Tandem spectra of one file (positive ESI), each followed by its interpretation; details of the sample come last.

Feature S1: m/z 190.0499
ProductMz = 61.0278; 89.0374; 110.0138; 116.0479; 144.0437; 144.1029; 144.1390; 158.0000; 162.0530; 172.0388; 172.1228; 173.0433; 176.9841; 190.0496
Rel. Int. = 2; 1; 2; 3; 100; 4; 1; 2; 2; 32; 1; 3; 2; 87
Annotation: Likely Kynurenic acid, O=C(O)c1cc(=O)c2ccccc2[nH]1 (C10H7NO3, [M+H]+). Confidence 0.78. Elutes at 1.1 min.
Possible structures for C10H7NO3 [M+H]+ (probability): Kynurenic acid, O=C(O)c1cc(=O)c2ccccc2[nH]1, p=0.78; 8-hydroxy-2-quinolinecarboxylic acid, O=C(O)c1ccc2cccc(O)c2n1, p=0.04; none of these, p=0.18
Peak formulas, by exact mass: 144.0437: C9H6NO+ (CH2O2 lost); 172.0388: C10H6NO2+ (H2O lost); 190.0496: C10H8NO3+ (precursor)

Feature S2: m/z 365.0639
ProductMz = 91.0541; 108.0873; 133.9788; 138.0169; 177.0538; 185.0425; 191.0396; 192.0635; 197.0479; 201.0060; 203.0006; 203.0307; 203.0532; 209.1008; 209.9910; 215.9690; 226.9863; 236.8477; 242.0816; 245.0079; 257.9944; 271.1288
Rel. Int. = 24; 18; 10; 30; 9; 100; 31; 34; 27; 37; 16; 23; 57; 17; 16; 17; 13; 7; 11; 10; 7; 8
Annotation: Ion formula probably C15H18KO8+. This ion alone may not settle the call. Confidence 0.65. Elutes at 1.1 min.
Peak formulas, by exact mass: 91.0541: C7H7+; 177.0538: C10H9O3+; 185.0425: C8H9O5+; 203.0307: C6H12KO5+; 203.0532: C8H11O6+; 209.9910: C7H7KO5+•

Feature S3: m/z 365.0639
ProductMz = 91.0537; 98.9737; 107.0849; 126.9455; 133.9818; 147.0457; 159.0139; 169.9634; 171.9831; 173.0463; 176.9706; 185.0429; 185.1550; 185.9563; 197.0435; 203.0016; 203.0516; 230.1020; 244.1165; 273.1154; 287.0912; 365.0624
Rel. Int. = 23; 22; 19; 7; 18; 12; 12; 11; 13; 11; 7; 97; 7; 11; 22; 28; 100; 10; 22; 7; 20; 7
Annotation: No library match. Candidate ion formulas, none certain: C12H17N2O9S+ (80% of fragment height). Fragments with one fitting formula: 107.0849 C8H11+, 91.0537 C7H7+. Elutes at 1.1 min.

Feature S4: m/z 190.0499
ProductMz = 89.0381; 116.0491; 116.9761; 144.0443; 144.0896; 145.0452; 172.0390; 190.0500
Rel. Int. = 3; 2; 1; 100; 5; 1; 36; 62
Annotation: Likely Kynurenic acid, O=C(O)c1cc(=O)c2ccccc2[nH]1 (C10H7NO3, [M+H]+). Confidence 0.78. Elutes at 1.2 min.
Possible structures for C10H7NO3 [M+H]+ (probability): Kynurenic acid, O=C(O)c1cc(=O)c2ccccc2[nH]1, p=0.78; 8-hydroxy-2-quinolinecarboxylic acid, O=C(O)c1ccc2cccc(O)c2n1, p=0.04; none of these, p=0.18
Peak formulas, by exact mass: 144.0443: C9H6NO+ (CH2O2 lost); 172.0390: C10H6NO2+ (H2O lost); 190.0500: C10H8NO3+ (precursor)

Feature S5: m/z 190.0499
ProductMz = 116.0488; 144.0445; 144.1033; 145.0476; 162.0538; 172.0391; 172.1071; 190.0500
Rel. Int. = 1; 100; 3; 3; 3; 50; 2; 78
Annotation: Likely Kynurenic acid, O=C(O)c1cc(=O)c2ccccc2[nH]1 (C10H7NO3, [M+H]+). Confidence 0.78. Elutes at 1.2 min.
Possible structures for C10H7NO3 [M+H]+ (probability): Kynurenic acid, O=C(O)c1cc(=O)c2ccccc2[nH]1, p=0.78; 8-hydroxy-2-quinolinecarboxylic acid, O=C(O)c1ccc2cccc(O)c2n1, p=0.04; none of these, p=0.18
Peak formulas, by exact mass: 144.0445: C9H6NO+ (CH2O2 lost); 172.0391: C10H6NO2+ (H2O lost); 190.0500: C10H8NO3+ (precursor)

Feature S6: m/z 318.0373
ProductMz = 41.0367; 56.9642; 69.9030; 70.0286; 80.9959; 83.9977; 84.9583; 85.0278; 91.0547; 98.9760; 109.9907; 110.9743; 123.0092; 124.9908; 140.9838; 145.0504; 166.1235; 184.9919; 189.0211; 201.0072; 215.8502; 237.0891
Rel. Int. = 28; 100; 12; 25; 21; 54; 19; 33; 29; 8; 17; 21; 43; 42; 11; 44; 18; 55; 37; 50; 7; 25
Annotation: Composition C13H13KNO6+; not identified further. This ion alone may not settle the call. Much of the strong signal is not assigned to this ion. Elutes at 1.2 min.

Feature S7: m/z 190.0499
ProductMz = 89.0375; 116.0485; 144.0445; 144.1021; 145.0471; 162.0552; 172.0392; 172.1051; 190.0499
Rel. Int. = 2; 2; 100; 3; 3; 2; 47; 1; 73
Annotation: Likely Kynurenic acid, O=C(O)c1cc(=O)c2ccccc2[nH]1 (C10H7NO3, [M+H]+). Confidence 0.78. Elutes at 1.2 min.
Possible structures for C10H7NO3 [M+H]+ (probability): Kynurenic acid, O=C(O)c1cc(=O)c2ccccc2[nH]1, p=0.78; 8-hydroxy-2-quinolinecarboxylic acid, O=C(O)c1ccc2cccc(O)c2n1, p=0.04; none of these, p=0.18
Peak formulas, by exact mass: 144.0445: C9H6NO+ (CH2O2 lost); 172.0392: C10H6NO2+ (H2O lost); 190.0499: C10H8NO3+ (precursor)

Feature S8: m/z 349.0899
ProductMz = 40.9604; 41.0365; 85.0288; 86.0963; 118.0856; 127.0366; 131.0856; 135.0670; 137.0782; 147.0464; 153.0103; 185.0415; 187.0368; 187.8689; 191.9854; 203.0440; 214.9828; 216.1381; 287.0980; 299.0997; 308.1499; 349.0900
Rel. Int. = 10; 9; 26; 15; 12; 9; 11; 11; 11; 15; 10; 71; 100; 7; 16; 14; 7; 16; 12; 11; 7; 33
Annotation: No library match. Formula: undetermined. Precursor loses C6H10O5 to 187.0368. Fragments with one fitting formula: 131.0856 C10H11+, 118.0856 C5H12NO2+, 86.0963 C5H12N+, 85.0288 C4H5O2+. Elutes at 1.3 min.

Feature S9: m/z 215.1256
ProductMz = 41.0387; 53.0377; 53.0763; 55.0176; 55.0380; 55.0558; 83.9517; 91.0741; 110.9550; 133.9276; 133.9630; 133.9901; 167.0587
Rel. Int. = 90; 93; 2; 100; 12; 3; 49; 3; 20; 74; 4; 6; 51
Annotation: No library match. Formula: undetermined. Fragments with one fitting formula: 55.0176 C3H3O+. Elutes at 1.3 min.

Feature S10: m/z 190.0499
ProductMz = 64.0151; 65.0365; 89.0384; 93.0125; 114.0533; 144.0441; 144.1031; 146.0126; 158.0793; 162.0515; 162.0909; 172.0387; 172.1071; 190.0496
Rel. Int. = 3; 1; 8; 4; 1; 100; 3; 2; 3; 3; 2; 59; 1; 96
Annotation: Likely Kynurenic acid, O=C(O)c1cc(=O)c2ccccc2[nH]1 (C10H7NO3, [M+H]+). Confidence 0.78. Elutes at 1.3 min.
Possible structures for C10H7NO3 [M+H]+ (probability): Kynurenic acid, O=C(O)c1cc(=O)c2ccccc2[nH]1, p=0.78; 8-hydroxy-2-quinolinecarboxylic acid, O=C(O)c1ccc2cccc(O)c2n1, p=0.04; none of these, p=0.18
Peak formulas, by exact mass: 89.0384: C7H5+; 144.0441: C9H6NO+ (CH2O2 lost); 172.0387: C10H6NO2+ (H2O lost); 190.0496: C10H8NO3+ (precursor)

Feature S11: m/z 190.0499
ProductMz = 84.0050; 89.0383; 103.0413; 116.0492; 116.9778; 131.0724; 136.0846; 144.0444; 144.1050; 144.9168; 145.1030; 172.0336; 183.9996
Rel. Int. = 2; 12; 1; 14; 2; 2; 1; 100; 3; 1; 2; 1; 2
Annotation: Likely Kynurenic acid, O=C(O)c1cc(=O)c2ccccc2[nH]1 (C10H7NO3, [M+H]+). Confidence 0.74. Elutes at 1.3 min.
Possible structures for C10H7NO3 [M+H]+ (probability): Kynurenic acid, O=C(O)c1cc(=O)c2ccccc2[nH]1, p=0.74; 8-hydroxy-2-quinolinecarboxylic acid, O=C(O)c1ccc2cccc(O)c2n1, p=0.04; none of these, p=0.22
Peak formulas, by exact mass: 89.0383: C7H5+; 116.0492: C8H6N+ (C2H2O3 lost); 144.0444: C9H6NO+ (CH2O2 lost)

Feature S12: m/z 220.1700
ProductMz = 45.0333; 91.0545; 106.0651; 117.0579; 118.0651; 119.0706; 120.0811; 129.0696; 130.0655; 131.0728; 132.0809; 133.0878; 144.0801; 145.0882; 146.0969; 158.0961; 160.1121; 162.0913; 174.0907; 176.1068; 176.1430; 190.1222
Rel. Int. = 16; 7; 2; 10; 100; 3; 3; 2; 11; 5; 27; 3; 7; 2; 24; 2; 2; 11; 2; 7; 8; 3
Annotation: C14H22NO+; most likely C14H21NO as [M+H]+. No structure assigned. Confidence 0.75. Elutes at 1.3 min.
Peak formulas, by exact mass: 45.0333: C2H5O+; 91.0545: C7H7+; 118.0651: C8H8N+; 132.0809: C9H10N+ (C5H12O lost); 146.0969: C10H12N+ (C4H10O lost); 162.0913: C10H12NO+ (C4H10 lost); 176.1068: C11H14NO+ (C3H8 lost); 176.1430: C12H18N+ (C2H4O lost)

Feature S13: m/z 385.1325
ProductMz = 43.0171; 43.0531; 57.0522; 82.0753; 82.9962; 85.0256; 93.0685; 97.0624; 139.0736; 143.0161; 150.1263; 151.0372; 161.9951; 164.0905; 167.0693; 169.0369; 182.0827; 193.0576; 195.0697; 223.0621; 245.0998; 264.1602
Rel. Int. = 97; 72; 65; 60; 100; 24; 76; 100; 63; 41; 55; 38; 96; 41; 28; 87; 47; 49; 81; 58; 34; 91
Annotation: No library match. Formula: undetermined. Fragments with one fitting formula: 43.0531 C3H7+, 43.0171 C2H3O+. Elutes at 1.4 min.

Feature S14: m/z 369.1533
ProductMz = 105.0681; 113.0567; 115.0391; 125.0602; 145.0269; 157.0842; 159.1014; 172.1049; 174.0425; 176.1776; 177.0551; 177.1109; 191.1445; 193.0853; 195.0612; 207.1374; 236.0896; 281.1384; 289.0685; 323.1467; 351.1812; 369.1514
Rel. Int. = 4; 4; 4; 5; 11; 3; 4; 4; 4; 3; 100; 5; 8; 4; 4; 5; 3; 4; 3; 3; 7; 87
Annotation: Ion formula probably C18H25O8+. A better scan would help confirm this. Confidence 0.76. Elutes at 1.4 min.
Peak formulas, by exact mass: 125.0602: C7H9O2+; 145.0269: C9H5O2+; 177.0551: C10H9O3+; 177.1109: C8H17O4+; 207.1374: C13H19O2+; 369.1514: C18H25O8+ (precursor)

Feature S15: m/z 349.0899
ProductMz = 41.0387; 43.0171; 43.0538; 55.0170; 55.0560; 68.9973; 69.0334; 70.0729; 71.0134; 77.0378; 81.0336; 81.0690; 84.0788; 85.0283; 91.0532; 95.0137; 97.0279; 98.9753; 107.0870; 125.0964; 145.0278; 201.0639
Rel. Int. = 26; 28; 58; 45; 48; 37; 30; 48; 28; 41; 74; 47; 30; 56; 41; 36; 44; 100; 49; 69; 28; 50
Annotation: C15H18NaO8+; most likely C15H18O8 as [M+Na]+. No structure assigned. A better scan would help confirm this. Confidence 0.82. Elutes at 1.4 min.
Possible structures for C15H18O8 [M+Na]+ (probability): O=C(O)C=Cc1ccccc1OC1OC(CO)C(O)C(O)C1O, p=0.08; O=C(C=C(O)c1ccccc1)OC1OC(CO)C(O)C(O)C1O, p=0.03; O=C(O)C=Cc1ccc(OC2OC(CO)C(O)C(O)C2O)cc1, p=0.03; none of these, p=0.86
Peak formulas, by exact mass: 41.0387: C3H5+; 43.0171: C2H3O+; 43.0538: C3H7+; 55.0170: C3H3O+; 68.9973: C3HO2+; 69.0334: C4H5O+; 71.0134: C3H3O2+; 77.0378: C6H5+; 81.0336: C5H5O+; 81.0690: C6H9+; 85.0283: C4H5O2+; 91.0532: C7H7+; 97.0279: C5H5O2+; 125.0964: C8H13O+; 145.0278: C9H5O2+

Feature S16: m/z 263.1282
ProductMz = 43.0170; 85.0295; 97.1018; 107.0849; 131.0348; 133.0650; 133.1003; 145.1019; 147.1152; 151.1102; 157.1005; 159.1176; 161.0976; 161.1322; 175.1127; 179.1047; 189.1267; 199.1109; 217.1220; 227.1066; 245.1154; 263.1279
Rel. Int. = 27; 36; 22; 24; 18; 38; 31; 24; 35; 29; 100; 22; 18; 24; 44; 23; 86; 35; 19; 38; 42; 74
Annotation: C15H19O4+; most likely C15H18O4 as [M+H]+. No structure assigned. Confidence 0.82. Elutes at 1.4 min.
Peak formulas, by exact mass: 43.0170: C2H3O+; 97.1018: C7H13+; 107.0849: C8H11+; 133.0650: C9H9O+; 133.1003: C10H13+; 145.1019: C11H13+; 147.1152: C11H15+; 151.1102: C10H15O+; 157.1005: C12H13+; 161.1322: C12H17+; 189.1267: C13H17O+ (C2H2O3 lost); 199.1109: C14H15O+ (CH2O2 + H2O lost); 217.1220: C14H17O2+ (CH2O2 lost); 227.1066: C15H15O2+ (2 H2O lost); 245.1154: C15H17O3+ (H2O lost); 263.1279: C15H19O4+ (precursor)

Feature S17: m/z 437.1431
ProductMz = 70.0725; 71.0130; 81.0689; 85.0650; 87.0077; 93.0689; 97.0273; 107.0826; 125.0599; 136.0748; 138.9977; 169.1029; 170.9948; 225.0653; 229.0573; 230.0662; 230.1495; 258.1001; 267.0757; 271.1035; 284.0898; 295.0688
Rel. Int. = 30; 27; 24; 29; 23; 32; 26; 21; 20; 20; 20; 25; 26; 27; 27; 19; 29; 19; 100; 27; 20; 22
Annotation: Ion formula probably C19H26NaO10+. A better scan would help confirm this. Confidence 0.74. Elutes at 1.5 min.
Possible structures for C19H26O10 [M+Na]+ (probability): CC(O)(CC(=O)O)CC(=O)OCC1OC(OCc2ccccc2)C(O)C(O)C1O, p=0.12; none of these, p=0.88
Peak formulas, by exact mass: 71.0130: C3H3O2+; 81.0689: C6H9+; 85.0650: C5H9O+; 87.0077: C3H3O3+; 93.0689: C7H9+; 97.0273: C5H5O2+; 125.0599: C7H9O2+; 271.1035: C9H19O9+; 284.0898: C13H16O7+•

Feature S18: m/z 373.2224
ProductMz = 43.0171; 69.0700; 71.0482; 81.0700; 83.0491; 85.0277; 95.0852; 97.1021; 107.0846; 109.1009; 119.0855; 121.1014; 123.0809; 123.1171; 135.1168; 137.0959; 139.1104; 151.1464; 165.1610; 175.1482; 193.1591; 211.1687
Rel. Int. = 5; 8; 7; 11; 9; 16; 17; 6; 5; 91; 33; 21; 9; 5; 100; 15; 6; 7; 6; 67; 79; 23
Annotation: C19H33O7+; most likely C19H32O7 as [M+H]+. No structure assigned. Confidence 0.96. Elutes at 1.5 min.
Possible structures for C19H32O7 [M+H]+ (probability): CC1=CC(=O)CC(C)(C)C1CCC(C)OC1OC(CO)C(O)C(O)C1O, p=0.12; none of these, p=0.88
Peak formulas, by exact mass: 43.0171: C2H3O+; 69.0700: C5H9+; 71.0482: C4H7O+; 81.0700: C6H9+; 83.0491: C5H7O+; 85.0277: C4H5O2+; 95.0852: C7H11+; 107.0846: C8H11+; 109.1009: C8H13+; 119.0855: C9H11+; 121.1014: C9H13+; 123.0809: C8H11O+; 123.1171: C9H15+; 135.1168: C10H15+; 137.0959: C9H13O+; 139.1104: C9H15O+; 175.1482: C13H19+; 193.1591: C13H21O+; 211.1687: C13H23O2+

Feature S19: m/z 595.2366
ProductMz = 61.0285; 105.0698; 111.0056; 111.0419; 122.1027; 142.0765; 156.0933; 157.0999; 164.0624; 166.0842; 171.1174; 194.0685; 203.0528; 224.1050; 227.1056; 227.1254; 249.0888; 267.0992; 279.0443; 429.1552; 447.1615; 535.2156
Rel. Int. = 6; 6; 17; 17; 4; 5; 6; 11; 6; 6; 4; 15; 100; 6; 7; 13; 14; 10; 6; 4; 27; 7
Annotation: C27H40NaO13+; most likely C27H40O13 as [M+Na]+. No structure assigned. Confidence 0.82. Elutes at 1.5 min.
Peak formulas, by exact mass: 61.0285: C2H5O2+; 105.0698: C8H9+; 111.0056: C3H4NaO3+; 111.0419: C4H8NaO2+; 157.0999: C12H13+; 171.1174: C13H15+; 194.0685: C12H11NaO+•; 227.1056: C15H15O2+; 447.1615: C21H28NaO9+

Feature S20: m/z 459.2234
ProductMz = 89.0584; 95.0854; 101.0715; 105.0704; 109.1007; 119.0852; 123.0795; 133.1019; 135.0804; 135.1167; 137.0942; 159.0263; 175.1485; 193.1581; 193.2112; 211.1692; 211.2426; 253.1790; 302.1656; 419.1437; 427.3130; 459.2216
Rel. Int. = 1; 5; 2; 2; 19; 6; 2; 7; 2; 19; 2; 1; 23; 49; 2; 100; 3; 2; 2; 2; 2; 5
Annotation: [M+H]+ of C22H34O10; a weak lead is CC1=CC(=O)CC(C)(C)C1CCC(C)OC1OC(COC(=O)CC(=O)O)C(O)C(O)C1O or something close to it. Class: Fatty Acyls. Confidence 0.67. Elutes at 1.5 min.
Possible structures for C22H34O10 [M+H]+ (probability): CC1=CC(=O)CC(C)(C)C1CCC(C)OC1OC(COC(=O)CC(=O)O)C(O)C(O)C1O, p=0.67; none of these, p=0.33
Peak formulas, by exact mass: 95.0854: C7H11+; 109.1007: C8H13+; 119.0852: C9H11+; 133.1019: C10H13+; 135.1167: C10H15+; 175.1485: C13H19+; 193.1581: C13H21O+; 211.1692: C13H23O2+; 459.2216: C22H35O10+ (precursor)

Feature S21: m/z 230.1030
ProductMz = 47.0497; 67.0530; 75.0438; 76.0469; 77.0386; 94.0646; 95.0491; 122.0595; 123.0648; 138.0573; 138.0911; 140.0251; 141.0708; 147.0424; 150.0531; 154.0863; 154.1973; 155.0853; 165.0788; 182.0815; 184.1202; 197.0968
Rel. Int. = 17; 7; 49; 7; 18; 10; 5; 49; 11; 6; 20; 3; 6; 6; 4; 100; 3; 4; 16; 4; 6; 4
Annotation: Ion formula probably C10H16NO5+. Confidence 0.51. Elutes at 1.6 min.
Peak formulas, by exact mass: 47.0497: C2H7O+; 67.0530: C5H7+; 75.0438: C3H7O2+; 77.0386: C6H5+; 94.0646: C6H8N+; 95.0491: C6H7O+; 122.0595: C7H8NO+; 138.0911: C8H12NO+ (C2H4O4 lost); 154.0863: C8H12NO2+ (C2H4O3 lost); 165.0788: C9H11NO2+•; 182.0815: C9H12NO3+ (CH4O2 lost)

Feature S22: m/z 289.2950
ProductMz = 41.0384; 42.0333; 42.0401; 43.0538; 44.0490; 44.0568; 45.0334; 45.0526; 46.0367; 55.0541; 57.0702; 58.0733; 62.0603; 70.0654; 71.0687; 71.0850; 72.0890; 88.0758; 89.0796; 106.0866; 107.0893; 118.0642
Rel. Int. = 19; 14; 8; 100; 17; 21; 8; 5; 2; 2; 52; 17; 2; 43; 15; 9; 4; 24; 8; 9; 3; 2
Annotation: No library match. Formula: undetermined. Fragments with one fitting formula: 88.0758 C4H10NO+, 71.0850 C5H11+, 70.0654 C4H8N+, 57.0702 C4H9+, 45.0334 C2H5O+, 44.0490 C2H6N+, 43.0538 C3H7+, 42.0333 C2H4N+, 41.0384 C3H5+. Elutes at 1.6 min.

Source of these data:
Sample origin: Thapsia garganica
Preparation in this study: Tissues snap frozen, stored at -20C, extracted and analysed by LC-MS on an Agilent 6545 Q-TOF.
Dataset: Thapsia Chemical Defense
Repository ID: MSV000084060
